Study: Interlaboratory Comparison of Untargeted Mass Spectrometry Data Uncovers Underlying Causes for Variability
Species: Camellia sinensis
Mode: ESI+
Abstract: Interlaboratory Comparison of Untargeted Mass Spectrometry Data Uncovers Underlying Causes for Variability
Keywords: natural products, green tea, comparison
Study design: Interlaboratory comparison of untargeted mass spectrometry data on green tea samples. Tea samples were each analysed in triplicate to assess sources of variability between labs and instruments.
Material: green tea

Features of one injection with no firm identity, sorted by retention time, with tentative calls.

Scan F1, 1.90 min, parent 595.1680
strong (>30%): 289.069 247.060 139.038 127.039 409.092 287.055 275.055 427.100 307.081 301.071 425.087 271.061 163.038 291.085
Ion formula probably C27H31O15+.
Fragment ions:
  427.100: C22H19O9+
  307.081: C15H15O7+
  301.071: C16H13O6+
  291.085: C15H15O6+
  289.069: C15H13O6+
  287.055: C15H11O6+
  275.055: C14H11O6+
  271.061: C15H11O5+
  247.060: C13H11O5+
  163.038: C9H7O3+
  139.038: C7H7O3+
  127.039: C6H7O3+

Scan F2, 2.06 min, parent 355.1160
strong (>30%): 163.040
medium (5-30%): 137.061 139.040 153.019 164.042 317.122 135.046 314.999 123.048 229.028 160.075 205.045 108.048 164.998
Ion formula probably C20H19O6+.
Fragment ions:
  163.040: C9H7O3+
  153.019: C7H5O4+
  139.040: C7H7O3+

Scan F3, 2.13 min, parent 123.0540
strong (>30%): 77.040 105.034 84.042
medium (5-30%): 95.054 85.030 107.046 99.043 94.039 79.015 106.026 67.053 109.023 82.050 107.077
Ion formula probably C6H7N2O+. The call may need more than this one scan.

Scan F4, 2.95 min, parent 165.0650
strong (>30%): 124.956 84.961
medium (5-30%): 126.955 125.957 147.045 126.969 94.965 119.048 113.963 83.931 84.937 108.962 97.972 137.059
Reads as inorganic or metal-containing ion. This scan alone may not settle the call.

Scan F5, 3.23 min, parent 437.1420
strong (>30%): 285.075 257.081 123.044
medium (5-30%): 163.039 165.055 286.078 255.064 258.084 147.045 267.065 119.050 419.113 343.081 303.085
Ion C21H25O10+, likely [M+H]+ of C21H24O10; structure open.
Fragment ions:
  343.081: C18H15O7+ loss of C3H10O3
  303.085: C16H15O6+
  285.075: C16H13O5+
  257.081: C15H13O4+
  255.064: C15H11O4+
  165.055: C9H9O3+
  163.039: C9H7O3+
  147.045: C9H7O2+
  123.044: C7H7O2+
  119.050: C8H7O+

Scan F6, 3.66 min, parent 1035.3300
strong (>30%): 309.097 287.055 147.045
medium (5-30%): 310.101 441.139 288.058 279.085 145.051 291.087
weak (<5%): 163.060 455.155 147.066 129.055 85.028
Ion formula probably C48H59O25+.
Fragment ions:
  455.155: C21H27O11+
  441.139: C20H25O11+
  309.097: C15H17O7+
  291.087: C15H15O6+
  287.055: C15H11O6+
  279.085: C14H15O6+
  163.060: C6H11O5+
  147.066: C6H11O4+
  147.045: C9H7O2+
  145.051: C6H9O4+
  129.055: C6H9O3+
  85.028: C4H5O2+

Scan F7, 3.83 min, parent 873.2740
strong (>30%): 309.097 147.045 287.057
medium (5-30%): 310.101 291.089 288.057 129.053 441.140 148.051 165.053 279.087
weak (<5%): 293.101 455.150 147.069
Ion formula probably C42H49O20+. This ion alone may not settle the call.
Fragment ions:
  455.150: C28H23O6+
  441.140: C20H25O11+
  309.097: C15H17O7+
  293.101: C15H17O6+
  291.089: C15H15O6+
  287.057: C15H11O6+
  279.087: C14H15O6+
  165.053: C9H9O3+
  147.045: C9H7O2+

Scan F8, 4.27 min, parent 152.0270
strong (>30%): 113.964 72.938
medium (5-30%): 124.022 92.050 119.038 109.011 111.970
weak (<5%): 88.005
Reads as inorganic or metal-containing ion.

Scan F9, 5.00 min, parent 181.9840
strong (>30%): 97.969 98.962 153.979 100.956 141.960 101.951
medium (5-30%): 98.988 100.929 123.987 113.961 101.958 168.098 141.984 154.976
Reads as inorganic or metal-containing ion.

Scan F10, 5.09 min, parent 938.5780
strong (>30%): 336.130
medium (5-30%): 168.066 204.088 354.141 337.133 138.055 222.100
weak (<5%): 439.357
Ion formula probably C50H84NO15+.
Fragment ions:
  439.357: C30H47O2+
  354.141: C13H24NO10+
  336.130: C13H22NO9+
  204.088: C8H14NO5+
  168.066: C8H10NO3+
  138.055: C7H8NO2+

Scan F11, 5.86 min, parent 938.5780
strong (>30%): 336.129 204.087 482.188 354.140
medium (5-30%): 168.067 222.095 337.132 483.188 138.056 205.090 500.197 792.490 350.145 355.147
Ion formula probably C50H84NO15+.
Fragment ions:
  792.490: C43H70NO12+
  483.188: C23H31O11+
  355.147: C28H19+
  354.140: C13H24NO10+
  350.145: C14H24NO9+
  336.129: C13H22NO9+
  222.095: C8H16NO6+
  204.087: C8H14NO5+
  168.067: C8H10NO3+
  138.056: C7H8NO2+

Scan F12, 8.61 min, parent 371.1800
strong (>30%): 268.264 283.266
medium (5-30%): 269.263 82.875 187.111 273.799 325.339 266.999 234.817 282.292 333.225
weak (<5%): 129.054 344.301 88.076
Reads as siloxane background ion. This scan alone may not settle the call.

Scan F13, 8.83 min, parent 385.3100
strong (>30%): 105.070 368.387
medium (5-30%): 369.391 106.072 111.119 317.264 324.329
Ion formula probably C26H41O2+.
Fragment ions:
  105.070: C8H9+

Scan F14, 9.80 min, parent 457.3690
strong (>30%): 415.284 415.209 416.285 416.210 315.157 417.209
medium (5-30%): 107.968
Ion formula probably C30H49O3+. This scan alone may not settle the call.

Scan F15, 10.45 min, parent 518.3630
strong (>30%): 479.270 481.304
Reads as siloxane background ion. This scan alone may not settle the call.

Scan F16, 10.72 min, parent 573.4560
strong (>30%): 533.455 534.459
Reads as siloxane background ion. This scan alone may not settle the call.

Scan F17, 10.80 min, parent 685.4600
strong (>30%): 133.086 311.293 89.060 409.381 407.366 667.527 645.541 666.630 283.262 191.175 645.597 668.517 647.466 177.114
Reads as siloxane background ion. This scan alone may not settle the call.

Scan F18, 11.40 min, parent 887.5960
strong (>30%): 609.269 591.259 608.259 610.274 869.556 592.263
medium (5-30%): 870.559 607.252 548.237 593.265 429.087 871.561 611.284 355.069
Reads as siloxane background ion. This scan alone may not settle the call.

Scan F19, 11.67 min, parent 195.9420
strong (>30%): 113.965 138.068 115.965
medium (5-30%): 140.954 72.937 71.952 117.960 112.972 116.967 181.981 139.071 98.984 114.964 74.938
Reads as inorganic or metal-containing ion.

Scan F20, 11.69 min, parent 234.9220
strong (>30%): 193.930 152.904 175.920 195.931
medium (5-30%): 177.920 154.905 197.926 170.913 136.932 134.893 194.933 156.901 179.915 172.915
Reads as inorganic or metal-containing ion.

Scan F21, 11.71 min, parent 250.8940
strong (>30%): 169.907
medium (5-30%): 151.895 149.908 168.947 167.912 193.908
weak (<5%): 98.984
Reads as inorganic or metal-containing ion.

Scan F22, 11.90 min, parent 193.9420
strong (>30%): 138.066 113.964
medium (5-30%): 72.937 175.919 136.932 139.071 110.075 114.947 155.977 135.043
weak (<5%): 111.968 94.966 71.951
Reads as inorganic or metal-containing ion.

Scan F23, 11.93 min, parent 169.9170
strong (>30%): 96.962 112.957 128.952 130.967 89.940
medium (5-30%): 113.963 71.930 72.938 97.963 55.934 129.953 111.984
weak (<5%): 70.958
Reads as inorganic or metal-containing ion.

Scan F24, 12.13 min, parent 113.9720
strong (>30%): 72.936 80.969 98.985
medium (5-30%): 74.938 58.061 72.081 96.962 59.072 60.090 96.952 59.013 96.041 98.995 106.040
Reads as inorganic or metal-containing ion.

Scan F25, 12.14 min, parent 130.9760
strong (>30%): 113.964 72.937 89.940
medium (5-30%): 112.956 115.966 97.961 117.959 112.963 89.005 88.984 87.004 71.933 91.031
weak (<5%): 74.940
Reads as inorganic or metal-containing ion.

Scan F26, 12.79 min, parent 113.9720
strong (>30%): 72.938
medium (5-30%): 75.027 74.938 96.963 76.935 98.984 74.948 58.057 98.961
Reads as inorganic or metal-containing ion.
